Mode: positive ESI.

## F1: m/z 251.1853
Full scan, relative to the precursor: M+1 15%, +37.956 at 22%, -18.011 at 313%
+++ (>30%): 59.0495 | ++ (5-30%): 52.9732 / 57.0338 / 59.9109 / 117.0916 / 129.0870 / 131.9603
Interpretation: Tentatively Tetrapropylene glycol, CC(O)COC(C)COC(C)COC(C)CO or a related isomer (C12H26O5, [M+H]+). Class: Organooxygen compounds. RT 5.5 min. Energy setting: 35.
Fragment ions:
57.0338 C3H5O+
59.0495 C3H7O+
117.0916 C6H13O2+
Chance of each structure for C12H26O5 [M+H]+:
Tetrapropylene glycol, CC(O)COC(C)COC(C)COC(C)CO, p=0.38
CC(O)COCC(C)OC(C)COCC(C)O, p=0.07
1-[2-[2-(2-hydroxypropoxy)propoxy]propoxy]propan-2-ol, CC(O)COCC(C)OCC(C)OCC(C)O, p=0.06
3-[3-[3-(3-hydroxypropoxy)propoxy]propoxy]propan-1-ol, OCCCOCCCOCCCOCCCO, p=0.04
other, p=0.45

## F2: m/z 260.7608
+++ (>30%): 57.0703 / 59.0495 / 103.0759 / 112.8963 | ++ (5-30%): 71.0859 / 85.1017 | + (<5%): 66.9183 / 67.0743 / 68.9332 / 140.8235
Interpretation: No confident formula. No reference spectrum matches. The spectrum may be mixed. RT 5.5 min. Energy setting: 35.

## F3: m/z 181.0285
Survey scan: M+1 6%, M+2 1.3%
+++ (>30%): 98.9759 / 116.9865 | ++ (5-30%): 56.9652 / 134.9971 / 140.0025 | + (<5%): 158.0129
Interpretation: Likely inorganic or metal-containing ion. RT 5.5 min. Energy setting: 35.

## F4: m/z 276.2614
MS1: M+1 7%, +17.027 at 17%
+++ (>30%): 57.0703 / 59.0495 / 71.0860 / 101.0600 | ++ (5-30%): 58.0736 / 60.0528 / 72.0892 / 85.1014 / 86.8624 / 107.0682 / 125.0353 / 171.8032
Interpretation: Likely formula C16H34O3 ([M+H]+, ion C16H35O3+). What was isolated is the M+1 isotope of that ion. RT 5.5 min. Energy setting: 35.

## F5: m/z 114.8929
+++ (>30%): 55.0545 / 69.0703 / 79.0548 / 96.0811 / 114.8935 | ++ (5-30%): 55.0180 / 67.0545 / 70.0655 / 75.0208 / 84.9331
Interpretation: No confident formula. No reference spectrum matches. RT 5.5 min. Energy setting: 35.

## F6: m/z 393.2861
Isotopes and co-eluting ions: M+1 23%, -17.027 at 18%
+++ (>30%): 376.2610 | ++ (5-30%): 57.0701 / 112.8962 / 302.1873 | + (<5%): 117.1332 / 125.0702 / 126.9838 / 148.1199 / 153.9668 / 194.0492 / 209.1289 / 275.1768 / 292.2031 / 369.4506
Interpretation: Tentatively CC(C)(C)C(=O)Nc1cc(NC(=O)C(C)(C)C)cc(NC(=O)C(C)(C)C)c1 or a related isomer (C21H33N3O3, [M+NH4]+). Class: Benzene and substituted derivatives. RT 5.5 min. Energy setting: 35.
Fragment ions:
57.0701 C4H9+
209.1289 C11H17N2O2+
292.2031 C16H26N3O2+
376.2610 C21H34N3O3+
Chance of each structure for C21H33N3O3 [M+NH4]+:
CC(C)(C)C(=O)Nc1cc(NC(=O)C(C)(C)C)cc(NC(=O)C(C)(C)C)c1, p=0.36
other, p=0.64

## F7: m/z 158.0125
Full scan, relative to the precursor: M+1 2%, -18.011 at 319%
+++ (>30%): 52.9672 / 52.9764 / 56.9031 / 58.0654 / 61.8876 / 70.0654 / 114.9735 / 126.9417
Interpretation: Likely inorganic or metal-containing ion. RT 5.5 min. Energy setting: 35.

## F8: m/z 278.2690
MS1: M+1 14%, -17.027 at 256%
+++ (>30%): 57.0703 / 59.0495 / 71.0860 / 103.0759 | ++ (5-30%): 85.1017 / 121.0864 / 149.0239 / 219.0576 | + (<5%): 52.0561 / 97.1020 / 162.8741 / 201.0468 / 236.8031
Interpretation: Tentatively 1-[2-(2-methoxyethoxy)ethoxy]decane, CCCCCCCCCCOCCOCCOC or a related isomer (C15H32O3, [M+NH4]+). RT 5.5 min. Energy setting: 35.
Fragment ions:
57.0703 C4H9+
59.0495 C3H7O+
71.0860 C5H11+
85.1017 C6H13+
103.0759 C5H11O2+
121.0864 C5H13O3+
Chance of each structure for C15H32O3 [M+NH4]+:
1-[2-(2-methoxyethoxy)ethoxy]decane, CCCCCCCCCCOCCOCCOC, p=0.52
2-(1-decoxypropan-2-yloxy)ethanol, CCCCCCCCCCOCC(C)OCCO, p=0.04
other, p=0.44

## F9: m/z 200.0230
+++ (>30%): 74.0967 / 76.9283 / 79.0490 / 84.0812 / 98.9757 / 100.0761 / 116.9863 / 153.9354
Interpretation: Likely inorganic or metal-containing ion. RT 5.5 min. Energy setting: 35.

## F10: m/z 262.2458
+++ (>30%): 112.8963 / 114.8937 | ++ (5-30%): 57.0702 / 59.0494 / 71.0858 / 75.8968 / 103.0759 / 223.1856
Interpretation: Ion formula C15H33O3+; adduct and structure open. What was isolated is the M+1 isotope of that ion. The spectrum may be mixed. RT 5.5 min. Energy setting: 35.

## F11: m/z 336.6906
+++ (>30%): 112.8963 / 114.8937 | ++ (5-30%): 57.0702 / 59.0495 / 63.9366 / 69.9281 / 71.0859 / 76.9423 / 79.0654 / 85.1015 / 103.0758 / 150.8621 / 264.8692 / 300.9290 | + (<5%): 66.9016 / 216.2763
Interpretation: Likely inorganic or metal-containing ion. The spectrum may be mixed. RT 5.5 min. Energy setting: 35.

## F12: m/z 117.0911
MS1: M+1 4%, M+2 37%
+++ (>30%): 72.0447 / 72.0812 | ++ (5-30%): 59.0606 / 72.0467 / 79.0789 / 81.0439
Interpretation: Best ion formula, uncertain: C6H13O2+. May be an in-source fragment. Some main peaks are unassigned, so the spectrum may be mixed. RT 5.5 min. Energy setting: 35.

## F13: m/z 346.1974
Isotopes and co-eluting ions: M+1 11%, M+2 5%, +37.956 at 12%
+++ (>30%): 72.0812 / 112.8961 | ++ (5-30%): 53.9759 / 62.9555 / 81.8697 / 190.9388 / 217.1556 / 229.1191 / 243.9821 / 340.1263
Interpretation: Mass differences fit C5H7NO3 to 217.1556. No confident formula. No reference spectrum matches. RT 5.5 min. Energy setting: 35.

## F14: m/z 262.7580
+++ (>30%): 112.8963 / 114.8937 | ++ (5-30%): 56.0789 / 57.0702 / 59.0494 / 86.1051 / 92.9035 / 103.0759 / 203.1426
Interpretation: No confident formula. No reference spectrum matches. The spectrum may be mixed. RT 5.5 min. Energy setting: 35.

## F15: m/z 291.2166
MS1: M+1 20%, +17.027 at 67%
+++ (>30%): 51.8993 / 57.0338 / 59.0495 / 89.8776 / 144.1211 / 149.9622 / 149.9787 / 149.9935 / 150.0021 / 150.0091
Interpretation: Best ion formula, uncertain: C15H31O5+. This scan alone may not settle the call. Some main peaks are unassigned, so the spectrum may be mixed. RT 5.5 min. Energy setting: 35.

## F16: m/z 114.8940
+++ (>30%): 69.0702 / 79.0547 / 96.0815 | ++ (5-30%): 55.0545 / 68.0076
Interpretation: No confident formula. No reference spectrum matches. The spectrum may be mixed. RT 5.5 min. Energy setting: 35.

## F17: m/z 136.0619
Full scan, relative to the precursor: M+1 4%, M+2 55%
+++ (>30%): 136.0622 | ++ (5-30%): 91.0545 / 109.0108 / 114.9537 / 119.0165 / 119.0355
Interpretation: Ion formula C5H6N5+; adduct and structure open. RT 5.5 min. Energy setting: 35.

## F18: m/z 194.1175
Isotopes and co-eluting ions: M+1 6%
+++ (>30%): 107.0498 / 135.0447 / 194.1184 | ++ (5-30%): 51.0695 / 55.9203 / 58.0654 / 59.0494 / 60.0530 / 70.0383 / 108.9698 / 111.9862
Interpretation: Likely formula C11H16NO2 ([M]+, ion C11H16NO2+). RT 5.5 min. Energy setting: 35.
Fragment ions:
58.0654 C3H8N+
59.0494 C3H7O+
107.0498 C7H7O+
135.0447 C8H7O2+
194.1184 precursor
Chance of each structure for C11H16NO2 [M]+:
(4-carboxyphenyl)methyl-trimethylazanium, C[N+](C)(C)Cc1ccc(C(=O)O)cc1, p=0.55
(3-carboxyphenyl)methyl-trimethylazanium, C[N+](C)(C)Cc1cccc(C(=O)O)c1, p=0.06
other, p=0.39

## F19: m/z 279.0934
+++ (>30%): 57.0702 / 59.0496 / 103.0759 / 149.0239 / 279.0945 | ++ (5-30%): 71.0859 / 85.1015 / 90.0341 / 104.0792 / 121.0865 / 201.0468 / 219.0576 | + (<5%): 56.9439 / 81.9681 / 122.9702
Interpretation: Best ion formula, uncertain: C18H16OP+. The spectrum may be mixed. RT 5.5 min. Energy setting: 35.

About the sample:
Species: Vibrio cholerae
Acquired on: Thermo Fusion Orbitrap
Material: bacterial cells
Strain: N16961 background
Method: hilic pos
Sample: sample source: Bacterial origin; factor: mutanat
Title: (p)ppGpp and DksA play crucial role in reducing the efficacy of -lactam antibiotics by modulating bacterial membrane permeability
